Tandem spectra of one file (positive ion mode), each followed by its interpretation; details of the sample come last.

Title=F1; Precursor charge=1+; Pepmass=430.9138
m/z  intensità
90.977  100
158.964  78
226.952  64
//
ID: Likely salt cluster ion: C6H6O12Na7+. Estimated probability 0.84. Elutes at 9.5 min.

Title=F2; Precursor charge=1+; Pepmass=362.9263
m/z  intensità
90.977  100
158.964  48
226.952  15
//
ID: Likely salt cluster ion: C5H5O10Na6+. Estimated probability 0.94. Elutes at 9.9 min.

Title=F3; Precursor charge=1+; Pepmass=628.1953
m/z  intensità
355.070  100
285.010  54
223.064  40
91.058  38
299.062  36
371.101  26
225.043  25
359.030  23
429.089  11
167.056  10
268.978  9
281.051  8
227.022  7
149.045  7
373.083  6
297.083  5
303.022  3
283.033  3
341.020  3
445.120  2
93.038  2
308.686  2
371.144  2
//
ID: Likely siloxane background ion. Estimated probability 0.95. Elutes at 10.0 min.

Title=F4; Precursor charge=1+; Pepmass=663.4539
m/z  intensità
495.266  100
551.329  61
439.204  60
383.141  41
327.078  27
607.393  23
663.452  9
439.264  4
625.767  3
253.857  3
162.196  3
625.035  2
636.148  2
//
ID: Likely Tris(2,4-di-tert-butylphenyl)phosphate, CC(C)(C)c1ccc(OP(=O)(Oc2ccc(C(C)(C)C)cc2C(C)(C)C)Oc2ccc(C(C)(C)C)cc2C(C)(C)C)c(C(C)(C)C)c1 (C42H63O4P, [M+H]+). Estimated probability 0.77. Elutes at 10.0 min.
Possible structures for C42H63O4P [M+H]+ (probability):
0.77 Tris(2,4-di-tert-butylphenyl)phosphate, CC(C)(C)c1ccc(OP(=O)(Oc2ccc(C(C)(C)C)cc2C(C)(C)C)Oc2ccc(C(C)(C)C)cc2C(C)(C)C)c(C(C)(C)C)c1
0.04 tris(3,5-ditert-butylphenyl) phosphate, CC(C)(C)c1cc(OP(=O)(Oc2cc(C(C)(C)C)cc(C(C)(C)C)c2)Oc2cc(C(C)(C)C)cc(C(C)(C)C)c2)cc(C(C)(C)C)c1
0.19 not listed
Peaks:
383.141 C22H24O4P+
439.204 C26H32O4P+
495.266 C30H40O4P+
551.329 C34H48O4P+
607.393 C38H56O4P+ (C4H8 lost)
663.452 C42H64O4P+ precursor

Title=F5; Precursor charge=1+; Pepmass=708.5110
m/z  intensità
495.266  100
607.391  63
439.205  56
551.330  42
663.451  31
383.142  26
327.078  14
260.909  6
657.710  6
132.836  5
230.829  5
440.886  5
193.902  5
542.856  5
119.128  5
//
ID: Ranked ion formulas (unconfirmed): C37H76NO7P2+ (score 0.38, explains 72%). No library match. Elutes at 10.1 min.

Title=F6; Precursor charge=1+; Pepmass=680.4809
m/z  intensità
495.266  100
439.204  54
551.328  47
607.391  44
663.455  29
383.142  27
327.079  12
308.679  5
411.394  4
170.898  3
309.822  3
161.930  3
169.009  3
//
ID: Likely Tris(2,4-di-tert-butylphenyl)phosphate, CC(C)(C)c1ccc(OP(=O)(Oc2ccc(C(C)(C)C)cc2C(C)(C)C)Oc2ccc(C(C)(C)C)cc2C(C)(C)C)c(C(C)(C)C)c1 (C42H63O4P, [M+NH4]+). Estimated probability 0.84. Elutes at 10.2 min.
Possible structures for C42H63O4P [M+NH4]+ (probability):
0.84 Tris(2,4-di-tert-butylphenyl)phosphate, CC(C)(C)c1ccc(OP(=O)(Oc2ccc(C(C)(C)C)cc2C(C)(C)C)Oc2ccc(C(C)(C)C)cc2C(C)(C)C)c(C(C)(C)C)c1
0.16 not listed
Peaks:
327.079 C18H16O4P+
383.142 C22H24O4P+
439.204 C26H32O4P+
495.266 C30H40O4P+
607.391 C38H56O4P+ (C4H11N lost)
663.455 C42H64O4P+ (NH3 lost)

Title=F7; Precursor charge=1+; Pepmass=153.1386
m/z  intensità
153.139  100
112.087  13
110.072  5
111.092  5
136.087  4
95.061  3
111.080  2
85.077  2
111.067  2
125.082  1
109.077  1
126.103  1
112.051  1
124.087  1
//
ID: The ion is C9H17N2+. This scan alone may not settle the call. Elutes at 10.2 min.

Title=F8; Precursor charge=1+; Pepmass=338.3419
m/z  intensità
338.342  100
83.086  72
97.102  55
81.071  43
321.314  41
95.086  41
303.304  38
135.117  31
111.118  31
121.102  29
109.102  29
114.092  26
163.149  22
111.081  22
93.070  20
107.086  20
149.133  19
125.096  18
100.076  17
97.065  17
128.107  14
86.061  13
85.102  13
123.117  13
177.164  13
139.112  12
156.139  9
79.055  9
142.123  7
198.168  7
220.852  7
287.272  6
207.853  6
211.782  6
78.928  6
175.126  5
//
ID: C22H44NO+; most likely C22H43NO as [M+H]+. No structure assigned. Estimated probability 0.96. Elutes at 10.4 min.
Peaks:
79.055 C6H7+
81.071 C6H9+
83.086 C6H11+
85.102 C6H13+
86.061 C4H8NO+
93.070 C7H9+
95.086 C7H11+
97.065 C6H9O+
97.102 C7H13+
100.076 C5H10NO+
107.086 C8H11+
109.102 C8H13+
111.081 C7H11O+
111.118 C8H15+
114.092 C6H12NO+
121.102 C9H13+
123.117 C9H15+
125.096 C8H13O+
128.107 C7H14NO+
135.117 C10H15+
139.112 C9H15O+
142.123 C8H16NO+
149.133 C11H17+
156.139 C9H18NO+
163.149 C12H19+
177.164 C13H21+
303.304 C22H39+ (H2O + NH3 lost)
338.342 C22H44NO+ precursor

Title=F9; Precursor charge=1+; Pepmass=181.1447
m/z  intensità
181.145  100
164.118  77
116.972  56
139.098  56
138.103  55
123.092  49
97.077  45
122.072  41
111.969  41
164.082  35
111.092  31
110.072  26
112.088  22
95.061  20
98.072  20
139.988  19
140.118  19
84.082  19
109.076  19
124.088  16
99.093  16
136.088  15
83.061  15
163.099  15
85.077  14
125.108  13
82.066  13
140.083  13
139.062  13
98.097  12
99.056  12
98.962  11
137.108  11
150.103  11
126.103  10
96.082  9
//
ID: Best ion formula, uncertain: C9H17N4+. Estimated probability 0.88. Elutes at 11.3 min.
Peaks:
82.066 C5H8N+ (C4H9N3 lost)
83.061 C4H7N2+ (C5H10N2 lost)
84.082 C5H10N+ (C4H7N3 lost)
85.077 C4H9N2+ (C5H8N2 lost)
95.061 C5H7N2+ (C4H10N2 lost)
96.082 C6H10N+ (C3H7N3 lost)
97.077 C5H9N2+ (C4H8N2 lost)
98.072 C4H8N3+ (C5H9N lost)
98.097 C6H12N+ (C3H5N3 lost)
99.093 C5H11N2+ (C4H6N2 lost)
109.076 C6H9N2+ (C3H8N2 lost)
110.072 C5H8N3+ (C4H9N lost)
111.092 C6H11N2+ (C3H6N2 lost)
112.088 C5H10N3+ (C4H7N lost)
122.072 C6H8N3+ (C3H9N lost)
123.092 C7H11N2+ (C2H6N2 lost)
124.088 C6H10N3+ (C3H7N lost)
125.108 C7H13N2+ (C2H4N2 lost)
126.103 C6H12N3+ (C3H5N lost)
136.088 C7H10N3+ (C2H7N lost)
137.108 C8H13N2+ (CH4N2 lost)
138.103 C7H12N3+ (C2H5N lost)
139.098 C6H11N4+ (C3H6 lost)
150.103 C8H12N3+ (CH5N lost)
164.118 C9H14N3+ (NH3 lost)
181.145 C9H17N4+ precursor

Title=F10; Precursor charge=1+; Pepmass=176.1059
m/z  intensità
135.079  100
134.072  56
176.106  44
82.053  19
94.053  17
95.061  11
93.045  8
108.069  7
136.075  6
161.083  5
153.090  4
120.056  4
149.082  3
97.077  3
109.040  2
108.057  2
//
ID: Small ions: 134.072 C7H8N3+. No formula scored well. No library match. Elutes at 11.5 min.

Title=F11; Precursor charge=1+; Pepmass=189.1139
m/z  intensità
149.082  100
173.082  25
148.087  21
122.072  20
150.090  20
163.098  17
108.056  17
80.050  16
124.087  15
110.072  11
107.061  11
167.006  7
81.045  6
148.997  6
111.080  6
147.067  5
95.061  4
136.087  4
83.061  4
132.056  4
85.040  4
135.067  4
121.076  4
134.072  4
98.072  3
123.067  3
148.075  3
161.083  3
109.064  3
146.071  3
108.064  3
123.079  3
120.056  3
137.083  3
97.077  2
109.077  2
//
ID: C10H13N4+; most likely C10H12N4 as [M+H]+. No structure assigned. Estimated probability 0.84. Elutes at 11.6 min.
Possible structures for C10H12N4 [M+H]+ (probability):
0.17 C#CCN(C)c1c(C#N)c(C)nn1C
0.83 not listed
Peaks:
80.050 C5H6N+
81.045 C4H5N2+
83.061 C4H7N2+
95.061 C5H7N2+ (C5H6N2 lost)
107.061 C6H7N2+ (C4H6N2 lost)
108.056 C5H6N3+ (C5H7N lost)
110.072 C5H8N3+ (C5H5N lost)
122.072 C6H8N3+ (C4H5N lost)
124.087 C6H10N3+ (C4H3N lost)
132.056 C7H6N3+ (C3H7N lost)
136.087 C7H10N3+ (C3H3N lost)
147.067 C7H7N4+ (C3H6 lost)
148.087 C8H10N3+ (C2H3N lost)
149.082 C7H9N4+ (C3H4 lost)
150.090 C7H10N4+•
163.098 C8H11N4+ (C2H2 lost)
173.082 C9H9N4+ (CH4 lost)

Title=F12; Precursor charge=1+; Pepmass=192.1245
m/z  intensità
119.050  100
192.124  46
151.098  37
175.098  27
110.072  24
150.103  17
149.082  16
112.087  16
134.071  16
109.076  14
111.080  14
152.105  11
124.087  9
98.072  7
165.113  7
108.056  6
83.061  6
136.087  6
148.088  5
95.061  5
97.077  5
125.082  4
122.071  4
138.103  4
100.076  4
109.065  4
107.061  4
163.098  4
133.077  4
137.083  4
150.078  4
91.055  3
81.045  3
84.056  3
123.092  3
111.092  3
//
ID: The ion is C9H14N5+. Estimated probability 1.00. Elutes at 11.6 min.
Peaks:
83.061 C4H7N2+
95.061 C5H7N2+ (C4H7N3 lost)
97.077 C5H9N2+ (C4H5N3 lost)
98.072 C4H8N3+ (C5H6N2 lost)
107.061 C6H7N2+ (C3H7N3 lost)
108.056 C5H6N3+ (C4H8N2 lost)
109.076 C6H9N2+ (C3H5N3 lost)
110.072 C5H8N3+ (C4H6N2 lost)
112.087 C5H10N3+ (C4H4N2 lost)
122.071 C6H8N3+ (C3H6N2 lost)
124.087 C6H10N3+ (C3H4N2 lost)
125.082 C5H9N4+ (C4H5N lost)
134.071 C7H8N3+ (C2H6N2 lost)
136.087 C7H10N3+ (C2H4N2 lost)
138.103 C7H12N3+ (C2H2N2 lost)
148.088 C8H10N3+ (CH4N2 lost)
149.082 C7H9N4+ (C2H5N lost)
150.103 C8H12N3+ (CH2N2 lost)
151.098 C7H11N4+ (C2H3N lost)
152.105 C7H12N4+•
175.098 C9H11N4+ (NH3 lost)
192.124 C9H14N5+ precursor

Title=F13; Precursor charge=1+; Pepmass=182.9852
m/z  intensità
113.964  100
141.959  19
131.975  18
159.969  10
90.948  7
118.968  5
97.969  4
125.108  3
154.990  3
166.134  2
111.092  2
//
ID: Likely inorganic or metal-containing ion. Estimated probability 0.80. Elutes at 11.6 min.

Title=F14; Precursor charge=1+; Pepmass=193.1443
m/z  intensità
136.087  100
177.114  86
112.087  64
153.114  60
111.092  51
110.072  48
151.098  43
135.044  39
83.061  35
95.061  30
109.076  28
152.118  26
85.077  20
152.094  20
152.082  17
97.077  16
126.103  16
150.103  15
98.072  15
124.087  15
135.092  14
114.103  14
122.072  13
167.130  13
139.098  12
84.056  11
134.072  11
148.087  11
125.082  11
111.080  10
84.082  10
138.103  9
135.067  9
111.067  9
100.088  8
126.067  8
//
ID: Best ion formula, uncertain: C10H17N4+. Estimated probability 0.81. Elutes at 11.6 min.
Peaks:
83.061 C4H7N2+
84.056 C3H6N3+
84.082 C5H10N+
85.077 C4H9N2+
95.061 C5H7N2+ (C5H10N2 lost)
97.077 C5H9N2+ (C5H8N2 lost)
98.072 C4H8N3+ (C6H9N lost)
100.088 C4H10N3+ (C6H7N lost)
109.076 C6H9N2+ (C4H8N2 lost)
110.072 C5H8N3+ (C5H9N lost)
111.067 C4H7N4+ (C6H10 lost)
111.092 C6H11N2+ (C4H6N2 lost)
112.087 C5H10N3+ (C5H7N lost)
114.103 C5H12N3+ (C5H5N lost)
122.072 C6H8N3+ (C4H9N lost)
124.087 C6H10N3+ (C4H7N lost)
125.082 C5H9N4+ (C5H8 lost)
126.103 C6H12N3+ (C4H5N lost)
134.072 C7H8N3+ (C3H9N lost)
135.067 C6H7N4+ (C4H10 lost)
135.092 C8H11N2+ (C2H6N2 lost)
136.087 C7H10N3+ (C3H7N lost)
138.103 C7H12N3+ (C3H5N lost)
139.098 C6H11N4+ (C4H6 lost)
148.087 C8H10N3+ (C2H7N lost)
150.103 C8H12N3+ (C2H5N lost)
151.098 C7H11N4+ (C3H6 lost)
152.118 C8H14N3+ (C2H3N lost)
153.114 C7H13N4+ (C3H4 lost)
167.130 C8H15N4+ (C2H2 lost)

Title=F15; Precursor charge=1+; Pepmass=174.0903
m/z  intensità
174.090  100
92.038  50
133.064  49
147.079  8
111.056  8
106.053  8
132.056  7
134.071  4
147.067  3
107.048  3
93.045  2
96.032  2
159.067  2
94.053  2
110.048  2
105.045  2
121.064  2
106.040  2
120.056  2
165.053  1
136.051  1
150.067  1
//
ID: Losses from the precursor: HCN to 147.079. Small ions: 134.071 C7H8N3+, 132.056 C7H6N3+. No formula scored well. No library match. Elutes at 11.7 min.

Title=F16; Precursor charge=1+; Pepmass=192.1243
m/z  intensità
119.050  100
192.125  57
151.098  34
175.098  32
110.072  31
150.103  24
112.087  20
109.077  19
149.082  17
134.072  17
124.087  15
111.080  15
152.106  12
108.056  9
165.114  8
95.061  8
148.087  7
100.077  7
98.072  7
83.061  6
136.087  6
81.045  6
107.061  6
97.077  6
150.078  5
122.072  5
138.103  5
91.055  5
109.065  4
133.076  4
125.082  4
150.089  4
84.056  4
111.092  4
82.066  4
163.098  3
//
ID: The ion is C9H14N5+. Estimated probability 1.00. Elutes at 11.9 min.
Peaks:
81.045 C4H5N2+
83.061 C4H7N2+
95.061 C5H7N2+ (C4H7N3 lost)
97.077 C5H9N2+ (C4H5N3 lost)
98.072 C4H8N3+ (C5H6N2 lost)
107.061 C6H7N2+ (C3H7N3 lost)
108.056 C5H6N3+ (C4H8N2 lost)
109.077 C6H9N2+ (C3H5N3 lost)
110.072 C5H8N3+ (C4H6N2 lost)
112.087 C5H10N3+ (C4H4N2 lost)
122.072 C6H8N3+ (C3H6N2 lost)
124.087 C6H10N3+ (C3H4N2 lost)
125.082 C5H9N4+ (C4H5N lost)
133.076 C8H9N2+ (CH5N3 lost)
134.072 C7H8N3+ (C2H6N2 lost)
136.087 C7H10N3+ (C2H4N2 lost)
138.103 C7H12N3+ (C2H2N2 lost)
148.087 C8H10N3+ (CH4N2 lost)
149.082 C7H9N4+ (C2H5N lost)
150.078 C6H8N5+ (C3H6 lost)
150.103 C8H12N3+ (CH2N2 lost)
151.098 C7H11N4+ (C2H3N lost)
152.106 C7H12N4+•
165.114 C8H13N4+ (HCN lost)
175.098 C9H11N4+ (NH3 lost)
192.125 C9H14N5+ precursor

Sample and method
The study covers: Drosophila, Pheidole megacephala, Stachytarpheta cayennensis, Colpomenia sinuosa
MS platform: Q Exactive
Run details: material: seawater dissolved organic matter; extract: methanol (100%); method: C18 reverse phase, positive mode, Q Exactive; latitude and longitude as deposited: 21.63 N, 158.05 W
Project: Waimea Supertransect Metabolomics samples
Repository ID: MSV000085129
